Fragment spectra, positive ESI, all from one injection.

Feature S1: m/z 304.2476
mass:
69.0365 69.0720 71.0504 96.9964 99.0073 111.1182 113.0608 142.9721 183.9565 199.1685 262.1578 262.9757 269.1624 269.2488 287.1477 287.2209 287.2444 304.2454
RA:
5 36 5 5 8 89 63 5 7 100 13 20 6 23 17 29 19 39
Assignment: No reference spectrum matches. No formula scored well. Precursor loses NH3 to 287.2209. Small ions: 99.0073 C4H3O3+. Retention time: 1.7 min.

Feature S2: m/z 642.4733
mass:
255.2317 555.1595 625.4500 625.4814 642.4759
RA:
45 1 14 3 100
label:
[C16H31O2+] - [C32H65O11+ (loss of NH3)] - [precursor]
Assignment: Ion formula probably C32H68NO11+. Estimated probability 0.54. Retention time: 1.8 min.

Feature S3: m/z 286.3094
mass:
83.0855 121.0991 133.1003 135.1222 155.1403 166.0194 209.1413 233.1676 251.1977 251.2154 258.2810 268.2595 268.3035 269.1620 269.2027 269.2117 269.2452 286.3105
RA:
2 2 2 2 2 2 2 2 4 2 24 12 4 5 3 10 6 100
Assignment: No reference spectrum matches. No formula scored well. Small ions: 83.0855 C6H11+. Retention time: 2.0 min.

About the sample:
Source: Homo sapiens
Sample: material: plasma
Study: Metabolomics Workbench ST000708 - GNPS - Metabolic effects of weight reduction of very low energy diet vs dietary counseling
